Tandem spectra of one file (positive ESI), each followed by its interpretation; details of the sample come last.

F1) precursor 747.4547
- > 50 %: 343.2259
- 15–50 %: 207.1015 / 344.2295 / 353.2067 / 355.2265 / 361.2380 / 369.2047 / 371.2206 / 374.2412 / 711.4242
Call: Losses from the precursor: 2 H2O to 711.4242. No formula scored well. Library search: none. RT = 568 s

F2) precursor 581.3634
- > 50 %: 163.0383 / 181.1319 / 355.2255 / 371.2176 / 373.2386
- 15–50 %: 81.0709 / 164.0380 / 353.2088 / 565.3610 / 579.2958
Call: No formula scored well. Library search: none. RT = 558 s

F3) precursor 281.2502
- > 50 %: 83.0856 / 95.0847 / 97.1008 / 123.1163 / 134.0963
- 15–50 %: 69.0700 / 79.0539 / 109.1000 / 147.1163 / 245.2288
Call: Ion formula C18H33O2+; adduct and structure open. Class: Fatty Acyls. Estimated probability 1.00. RT = 617 s.
Peak assignments: 147.1163 C11H15+ (loss of C7H18O2); 123.1163 C9H15+ (loss of C9H18O2); 109.1000 C8H13+ (loss of C10H20O2); 97.1008 C7H13+ (loss of C11H20O2); 95.0847 C7H11+ (loss of C11H22O2); 83.0856 C6H11+ (loss of C12H22O2); 79.0539 C6H7+; 69.0700 C5H9+

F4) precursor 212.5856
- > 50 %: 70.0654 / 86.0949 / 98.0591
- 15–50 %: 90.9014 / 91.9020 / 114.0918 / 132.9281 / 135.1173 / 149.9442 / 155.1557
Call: No formula scored well. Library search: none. RT = 536 s

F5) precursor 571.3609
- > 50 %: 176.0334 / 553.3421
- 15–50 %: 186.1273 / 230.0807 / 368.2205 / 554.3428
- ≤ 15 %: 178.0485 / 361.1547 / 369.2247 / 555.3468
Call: Losses from the precursor: H2O to 553.3421. No formula scored well. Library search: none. RT = 546 s

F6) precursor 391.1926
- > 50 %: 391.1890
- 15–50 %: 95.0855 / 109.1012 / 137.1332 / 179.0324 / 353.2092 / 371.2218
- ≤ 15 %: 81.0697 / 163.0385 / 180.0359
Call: Best ion formula, uncertain: C23H28NaO4+. This ion alone may not settle the call. Estimated probability 0.69. RT = 556 s.
Peak assignments: 391.1890 C23H28NaO4+ precursor; 179.0324 C9H7O4+; 163.0385 C9H7O3+; 137.1332 C10H17+; 109.1012 C8H13+; 95.0855 C7H11+; 81.0697 C6H9+

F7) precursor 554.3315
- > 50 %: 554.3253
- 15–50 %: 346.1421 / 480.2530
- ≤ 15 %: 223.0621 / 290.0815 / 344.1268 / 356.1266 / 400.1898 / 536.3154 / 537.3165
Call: Losses from the precursor: H2O to 536.3154. No formula scored well. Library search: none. RT = 617 s

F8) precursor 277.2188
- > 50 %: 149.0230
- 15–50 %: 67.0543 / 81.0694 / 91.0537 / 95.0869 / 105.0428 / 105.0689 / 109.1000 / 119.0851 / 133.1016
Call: Ion formula C18H29O2+; adduct and structure open. Estimated probability 1.00. RT = 598 s.
Peak assignments: 133.1016 C10H13+ (loss of C8H16O2); 119.0851 C9H11+ (loss of C9H18O2); 109.1000 C8H13+ (loss of C10H16O2); 105.0689 C8H9+ (loss of C10H20O2); 91.0537 C7H7+ (loss of C11H22O2); 81.0694 C6H9+ (loss of C12H20O2); 67.0543 C5H7+

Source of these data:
Organism: Stachybotrys
Mass spectrometer: Xevo G2 Q-Tof
Study design: Saprobic Stachybotrys fungi isolated from semi-arid regions of Brazil were cultured with different additives, likely to induce spirolactam/spirolactone metabolites. Each treatment has a matching blank (medium) sample.
Title: Stachybotrys at
